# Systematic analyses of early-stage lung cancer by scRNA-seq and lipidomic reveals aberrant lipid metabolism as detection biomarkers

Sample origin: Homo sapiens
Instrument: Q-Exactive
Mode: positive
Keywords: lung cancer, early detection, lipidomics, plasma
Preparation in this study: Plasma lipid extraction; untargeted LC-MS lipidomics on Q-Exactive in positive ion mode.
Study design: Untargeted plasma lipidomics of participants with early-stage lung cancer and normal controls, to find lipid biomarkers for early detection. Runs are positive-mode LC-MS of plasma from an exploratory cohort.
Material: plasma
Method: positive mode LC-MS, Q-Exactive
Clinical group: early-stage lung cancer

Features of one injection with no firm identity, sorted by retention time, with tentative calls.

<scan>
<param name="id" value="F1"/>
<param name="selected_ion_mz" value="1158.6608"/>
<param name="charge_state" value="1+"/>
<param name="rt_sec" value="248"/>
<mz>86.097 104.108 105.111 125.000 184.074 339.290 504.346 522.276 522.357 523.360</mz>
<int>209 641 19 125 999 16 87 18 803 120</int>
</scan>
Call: Small ions: 104.108 C5H14NO+, 86.097 C5H12N+.

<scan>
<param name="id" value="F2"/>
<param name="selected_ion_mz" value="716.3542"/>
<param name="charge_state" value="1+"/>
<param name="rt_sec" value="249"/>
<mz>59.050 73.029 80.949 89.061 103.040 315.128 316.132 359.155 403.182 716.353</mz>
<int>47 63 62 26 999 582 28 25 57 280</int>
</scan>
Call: Small ions: 103.040 C4H7O3+, 73.029 C3H5O2+.

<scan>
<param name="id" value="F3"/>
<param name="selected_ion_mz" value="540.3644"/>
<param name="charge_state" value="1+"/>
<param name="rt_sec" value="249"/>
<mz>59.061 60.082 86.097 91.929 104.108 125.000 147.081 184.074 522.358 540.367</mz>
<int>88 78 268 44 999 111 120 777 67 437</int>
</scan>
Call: C26H55NO8P+; most likely C26H54NO8P as [M+H]+. No structure assigned. Likely class: Glycerophospholipids. Confidence 0.93.

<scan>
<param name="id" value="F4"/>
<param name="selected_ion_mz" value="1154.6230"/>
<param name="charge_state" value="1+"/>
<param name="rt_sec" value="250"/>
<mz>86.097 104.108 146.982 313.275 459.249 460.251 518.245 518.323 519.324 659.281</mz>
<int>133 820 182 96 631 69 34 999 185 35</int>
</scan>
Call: Small ions: 104.108 C5H14NO+, 86.097 C5H12N+.

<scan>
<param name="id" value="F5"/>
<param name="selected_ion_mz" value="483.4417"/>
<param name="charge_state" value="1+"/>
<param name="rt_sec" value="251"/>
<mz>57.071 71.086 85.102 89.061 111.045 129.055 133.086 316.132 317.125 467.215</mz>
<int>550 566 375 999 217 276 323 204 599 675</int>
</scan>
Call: Ion formula probably C30H59O4+. Likely class: Fatty Acyls. Confidence 0.57.
Ranked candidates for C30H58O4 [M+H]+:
  didodecyl hexanedioate, CCCCCCCCCCCCOC(=O)CCCCC(=O)OCCCCCCCCCCCC, p=5%
  bis(10-methylundecyl) hexanedioate, CC(C)CCCCCCCCCOC(=O)CCCCC(=O)OCCCCCCCCCC(C)C, p=5%
  other, p=90%

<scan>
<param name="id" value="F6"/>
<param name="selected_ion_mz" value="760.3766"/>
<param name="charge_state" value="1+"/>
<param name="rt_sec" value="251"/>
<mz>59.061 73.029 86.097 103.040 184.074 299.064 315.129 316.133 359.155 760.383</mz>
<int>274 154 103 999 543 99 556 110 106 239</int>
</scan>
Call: Small ions: 103.040 C4H7O3+, 86.097 C5H12N+, 73.029 C3H5O2+, 59.061 C2H7N2+.

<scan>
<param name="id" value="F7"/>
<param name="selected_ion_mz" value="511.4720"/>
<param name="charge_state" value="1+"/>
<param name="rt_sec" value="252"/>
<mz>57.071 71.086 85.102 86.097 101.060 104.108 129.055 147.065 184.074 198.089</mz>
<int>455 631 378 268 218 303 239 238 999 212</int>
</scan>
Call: Small ions: 104.108 C5H14NO+, 86.097 C5H12N+, 85.102 C6H13+, 71.086 C5H11+, 57.071 C4H9+.

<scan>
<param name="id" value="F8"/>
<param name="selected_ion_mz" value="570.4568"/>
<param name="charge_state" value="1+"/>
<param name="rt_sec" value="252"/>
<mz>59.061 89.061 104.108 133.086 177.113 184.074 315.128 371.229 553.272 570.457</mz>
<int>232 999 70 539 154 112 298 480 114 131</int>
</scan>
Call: C29H64NO9+; most likely C29H60O9 as [M+NH4]+. No structure assigned. Likely class: Organooxygen compounds. A better scan would help confirm this. Confidence 0.90.
Ranked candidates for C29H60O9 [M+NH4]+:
  CCCCCCCCCCCC(C)OCCOCCOCCOCCOCCOCCOCCOCCO, p=23%
  CCCCCCCCCCCCCOCCOCCOCCOCCOCCOCCOCCOCCO, p=13%
  CCCCCCCCCCC(CC)OCCOCCOCCOCCOCCOCCOCCOCCO (in silico), p=3%
  CCCCCCC(CCCCCC)OCCOCCOCCOCCOCCOCCOCCOCCO (in silico), p=3%
  other, p=58%

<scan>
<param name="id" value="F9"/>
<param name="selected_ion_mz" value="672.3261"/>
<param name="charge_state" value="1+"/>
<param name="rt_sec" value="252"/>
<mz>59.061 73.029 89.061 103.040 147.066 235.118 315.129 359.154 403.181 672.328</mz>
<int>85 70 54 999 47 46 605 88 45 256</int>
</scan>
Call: Small ions: 103.040 C4H7O3+, 89.061 C4H9O2+, 73.029 C3H5O2+, 59.061 C2H7N2+. Ranked ion formulas (unconfirmed): C32H50NO14+ (score 0.17, explains 92%).

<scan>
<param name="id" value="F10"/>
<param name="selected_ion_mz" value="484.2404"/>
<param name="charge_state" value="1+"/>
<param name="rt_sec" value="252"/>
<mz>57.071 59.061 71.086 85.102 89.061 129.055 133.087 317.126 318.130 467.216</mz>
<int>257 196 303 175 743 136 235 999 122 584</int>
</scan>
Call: Losses from the precursor: NH3 to 467.216. Small ions: 89.061 C4H9O2+, 85.102 C6H13+, 71.086 C5H11+, 59.061 C2H7N2+, 57.071 C4H9+. Ranked ion formulas (unconfirmed): C21H34N5O8+ (score 0.24, explains 91%).

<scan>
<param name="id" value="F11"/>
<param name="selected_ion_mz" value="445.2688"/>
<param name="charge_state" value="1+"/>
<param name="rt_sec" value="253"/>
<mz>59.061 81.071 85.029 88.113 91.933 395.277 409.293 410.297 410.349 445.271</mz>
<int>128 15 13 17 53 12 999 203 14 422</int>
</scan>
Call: Losses from the precursor: HCl to 409.293. Small ions: 59.061 C2H7N2+.

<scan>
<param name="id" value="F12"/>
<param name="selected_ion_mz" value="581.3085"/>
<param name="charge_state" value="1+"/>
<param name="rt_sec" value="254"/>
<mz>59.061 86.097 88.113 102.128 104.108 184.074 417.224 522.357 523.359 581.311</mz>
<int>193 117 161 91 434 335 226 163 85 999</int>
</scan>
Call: Small ions: 104.108 C5H14NO+, 102.128 C6H16N+, 88.113 C5H14N+, 86.097 C5H12N+, 59.061 C2H7N2+.

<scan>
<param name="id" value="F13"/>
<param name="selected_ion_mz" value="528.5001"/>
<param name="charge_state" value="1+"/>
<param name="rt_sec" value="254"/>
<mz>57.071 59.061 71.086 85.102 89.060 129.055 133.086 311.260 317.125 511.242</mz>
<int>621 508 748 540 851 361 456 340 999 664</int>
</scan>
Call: Ion formula probably C32H66NO4+. Likely class: Fatty Acyls. Confidence 0.76.

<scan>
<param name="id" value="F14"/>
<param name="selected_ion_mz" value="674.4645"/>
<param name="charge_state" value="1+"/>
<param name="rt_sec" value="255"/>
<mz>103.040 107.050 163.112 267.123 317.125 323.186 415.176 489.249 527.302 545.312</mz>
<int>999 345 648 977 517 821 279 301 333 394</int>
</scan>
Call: Likely CC(C)(C)c1cc(CCC(=O)OCC(CO)(CO)COC(=O)CCc2cc(C(C)(C)C)c(O)c(C(C)(C)C)c2)cc(C(C)(C)C)c1O (C39H60O8, [M+NH4]+). Likely class: Benzene and substituted derivatives. Confidence 0.73.
Ranked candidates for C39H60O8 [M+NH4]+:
  CC(C)(C)c1cc(CCC(=O)OCC(CO)(CO)COC(=O)CCc2cc(C(C)(C)C)c(O)c(C(C)(C)C)c2)cc(C(C)(C)C)c1O, p=73%
  other, p=27%

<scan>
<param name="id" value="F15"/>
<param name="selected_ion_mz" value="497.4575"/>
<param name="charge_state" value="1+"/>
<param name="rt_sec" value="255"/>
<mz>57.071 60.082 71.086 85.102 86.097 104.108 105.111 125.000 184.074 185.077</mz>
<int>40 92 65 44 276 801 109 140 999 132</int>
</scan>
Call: Small ions: 104.108 C5H14NO+, 86.097 C5H12N+, 71.086 C5H11+, 60.082 C3H10N+.

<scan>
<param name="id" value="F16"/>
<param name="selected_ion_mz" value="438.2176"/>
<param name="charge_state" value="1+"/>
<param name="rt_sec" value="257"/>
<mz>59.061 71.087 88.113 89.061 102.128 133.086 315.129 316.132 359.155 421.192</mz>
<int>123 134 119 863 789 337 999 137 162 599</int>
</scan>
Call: Losses from the precursor: NH3 to 421.192. Ion formula C21H38Cl2NO4+; adduct and structure open. Likely class: Benzene and substituted derivatives. Confidence 0.91.

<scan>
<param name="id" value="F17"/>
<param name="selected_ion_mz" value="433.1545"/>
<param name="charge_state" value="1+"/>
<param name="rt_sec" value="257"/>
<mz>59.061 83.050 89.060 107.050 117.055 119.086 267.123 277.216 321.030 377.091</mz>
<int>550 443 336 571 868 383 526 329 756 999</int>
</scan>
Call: Small ions: 119.086 C9H11+, 117.055 C5H9O3+, 89.060 C4H9O2+, 59.061 C2H7N2+. Ranked ion formulas (unconfirmed): C20H25N4O5S+ (score 0.20, explains 92%).

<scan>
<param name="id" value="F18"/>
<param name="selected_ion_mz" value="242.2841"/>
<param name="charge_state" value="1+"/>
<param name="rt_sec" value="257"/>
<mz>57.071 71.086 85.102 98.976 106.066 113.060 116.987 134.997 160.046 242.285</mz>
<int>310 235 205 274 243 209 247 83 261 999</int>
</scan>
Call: Ion formula C16H36N+; adduct and structure open.

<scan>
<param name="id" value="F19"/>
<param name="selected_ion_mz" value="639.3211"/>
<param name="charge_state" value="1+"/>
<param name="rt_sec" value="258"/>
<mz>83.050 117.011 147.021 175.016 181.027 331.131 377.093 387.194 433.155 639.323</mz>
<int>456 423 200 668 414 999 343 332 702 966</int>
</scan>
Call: Unknown.

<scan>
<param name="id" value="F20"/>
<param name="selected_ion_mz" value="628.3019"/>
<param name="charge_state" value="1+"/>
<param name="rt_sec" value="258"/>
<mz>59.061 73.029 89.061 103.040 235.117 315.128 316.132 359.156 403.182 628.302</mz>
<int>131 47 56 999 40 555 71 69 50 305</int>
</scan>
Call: Small ions: 103.040 C4H7O3+, 89.061 C4H9O2+, 59.061 C2H7N2+.

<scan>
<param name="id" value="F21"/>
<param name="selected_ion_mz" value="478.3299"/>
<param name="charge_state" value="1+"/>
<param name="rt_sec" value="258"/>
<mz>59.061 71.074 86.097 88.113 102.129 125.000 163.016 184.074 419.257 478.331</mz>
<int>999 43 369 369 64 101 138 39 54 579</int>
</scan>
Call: Ion formula C24H49NO6P+; adduct and structure open.

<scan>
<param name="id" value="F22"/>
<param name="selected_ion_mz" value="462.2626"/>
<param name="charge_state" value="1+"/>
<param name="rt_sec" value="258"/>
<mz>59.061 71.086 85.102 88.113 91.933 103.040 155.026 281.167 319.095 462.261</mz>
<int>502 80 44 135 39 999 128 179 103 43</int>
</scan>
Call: Ion formula probably C23H41ClNO6+. Confidence 0.61.
Ranked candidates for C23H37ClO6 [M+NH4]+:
  CCCCCCCCCc1ccc(OCCOCCOCCOCC(=O)O)c(Cl)c1 (in silico), p=12%
  other, p=88%

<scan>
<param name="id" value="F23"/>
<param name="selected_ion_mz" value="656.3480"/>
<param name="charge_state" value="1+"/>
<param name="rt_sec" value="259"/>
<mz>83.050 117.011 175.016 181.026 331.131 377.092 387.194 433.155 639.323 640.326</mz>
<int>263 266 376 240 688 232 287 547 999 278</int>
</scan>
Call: Losses from the precursor: NH3 to 639.323. Ranked ion formulas (unconfirmed): C42H46N3O4+ (score 0.42, explains 91%).

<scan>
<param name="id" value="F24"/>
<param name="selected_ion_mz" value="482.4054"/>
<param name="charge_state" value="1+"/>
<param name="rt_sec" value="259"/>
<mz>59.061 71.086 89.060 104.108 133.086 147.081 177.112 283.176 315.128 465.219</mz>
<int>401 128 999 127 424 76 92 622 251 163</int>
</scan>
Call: C25H56NO7+; most likely C25H52O7 as [M+NH4]+. No structure assigned. Confidence 0.72.
Ranked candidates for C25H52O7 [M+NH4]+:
  CCCCCCCCCCCCCOCCOCCOCCOCCOCCOCCO, p=12%
  CCCCCCCCCCCC(C)OCCOCCOCCOCCOCCOCCO (in silico), p=6%
  CCCCCCCC(CCCCC)OCCOCCOCCOCCOCCOCCO, p=4%
  other, p=78%

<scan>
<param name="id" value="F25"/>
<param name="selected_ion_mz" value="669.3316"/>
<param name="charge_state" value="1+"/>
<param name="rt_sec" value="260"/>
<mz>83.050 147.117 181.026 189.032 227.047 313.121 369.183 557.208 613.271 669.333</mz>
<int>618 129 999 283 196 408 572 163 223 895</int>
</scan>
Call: Losses from the precursor: C4H8 to 613.271. C34H55O9P2+; most likely C34H54O9P2 as [M+H]+. No structure assigned. Confidence 0.85.
Ranked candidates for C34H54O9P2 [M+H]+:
  COP(=O)(OCC1(CO)COP(=O)(Oc2ccc(C(C)(C)C)cc2C(C)(C)C)OC1)Oc1ccc(C(C)(C)C)cc1C(C)(C)C (in silico), p=19%
  other, p=81%

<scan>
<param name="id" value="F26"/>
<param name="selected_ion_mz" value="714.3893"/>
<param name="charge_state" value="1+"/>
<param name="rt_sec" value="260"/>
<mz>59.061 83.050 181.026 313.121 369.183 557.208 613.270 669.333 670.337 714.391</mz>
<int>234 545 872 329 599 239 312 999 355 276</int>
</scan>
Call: Losses from the precursor: C2H7N to 669.333. Small ions: 59.061 C2H7N2+.

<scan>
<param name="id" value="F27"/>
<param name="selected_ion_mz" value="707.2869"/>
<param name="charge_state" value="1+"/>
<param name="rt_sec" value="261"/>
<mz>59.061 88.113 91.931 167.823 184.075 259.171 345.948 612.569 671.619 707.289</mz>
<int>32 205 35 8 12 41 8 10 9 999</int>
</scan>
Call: Ion formula probably C34H54KO9P2+. Another ion of the same compound would help confirm this.

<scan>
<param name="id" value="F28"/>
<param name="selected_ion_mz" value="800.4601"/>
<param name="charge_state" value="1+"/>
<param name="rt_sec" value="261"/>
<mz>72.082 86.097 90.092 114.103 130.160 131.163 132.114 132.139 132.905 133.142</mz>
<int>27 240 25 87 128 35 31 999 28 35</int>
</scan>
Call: Small ions: 132.139 C7H18NO+, 130.160 C8H20N+, 86.097 C5H12N+.

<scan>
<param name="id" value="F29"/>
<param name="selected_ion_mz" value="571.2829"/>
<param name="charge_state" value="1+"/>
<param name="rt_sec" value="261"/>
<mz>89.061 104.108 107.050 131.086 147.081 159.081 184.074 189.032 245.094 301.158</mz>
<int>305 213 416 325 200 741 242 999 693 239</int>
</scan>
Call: Small ions: 131.086 C10H11+, 104.108 C5H14NO+, 89.061 C4H9O2+.

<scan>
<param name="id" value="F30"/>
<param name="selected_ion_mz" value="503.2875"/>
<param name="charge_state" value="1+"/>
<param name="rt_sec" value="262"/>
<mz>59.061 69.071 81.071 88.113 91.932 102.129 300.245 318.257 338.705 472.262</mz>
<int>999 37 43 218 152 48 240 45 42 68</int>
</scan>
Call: Ion formula probably C24H49KO6P+. Another ion of the same compound would help confirm this. Much of the strong signal is not assigned to this ion.

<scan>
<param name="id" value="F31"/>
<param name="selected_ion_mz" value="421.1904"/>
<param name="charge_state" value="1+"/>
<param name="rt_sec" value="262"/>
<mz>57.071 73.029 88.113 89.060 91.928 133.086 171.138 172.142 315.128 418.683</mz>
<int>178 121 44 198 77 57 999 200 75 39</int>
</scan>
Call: Ion formula probably C21H35Cl2O4+. Another ion of the same compound would help confirm this. Confidence 0.69.

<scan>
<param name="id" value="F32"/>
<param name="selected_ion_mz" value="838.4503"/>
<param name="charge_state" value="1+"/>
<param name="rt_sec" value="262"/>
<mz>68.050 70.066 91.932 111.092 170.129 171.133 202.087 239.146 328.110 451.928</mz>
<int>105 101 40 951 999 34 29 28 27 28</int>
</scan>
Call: Small ions: 111.092 C6H11N2+, 70.066 C4H8N+, 68.050 C4H6N+.

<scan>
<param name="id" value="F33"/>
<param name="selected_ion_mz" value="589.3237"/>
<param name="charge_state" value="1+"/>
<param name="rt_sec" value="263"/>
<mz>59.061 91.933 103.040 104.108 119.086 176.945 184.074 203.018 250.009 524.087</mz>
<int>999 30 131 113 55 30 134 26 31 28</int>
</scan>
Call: Small ions: 119.086 C9H11+, 104.108 C5H14NO+, 103.040 C4H7O3+, 59.061 C2H7N2+.

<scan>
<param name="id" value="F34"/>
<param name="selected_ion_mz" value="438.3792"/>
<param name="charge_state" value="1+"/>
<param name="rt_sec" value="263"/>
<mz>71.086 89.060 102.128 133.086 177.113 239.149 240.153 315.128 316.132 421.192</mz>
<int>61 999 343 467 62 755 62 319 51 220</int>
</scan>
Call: Ion formula probably C23H52NO6+. Likely class: Organooxygen compounds. Confidence 0.86.
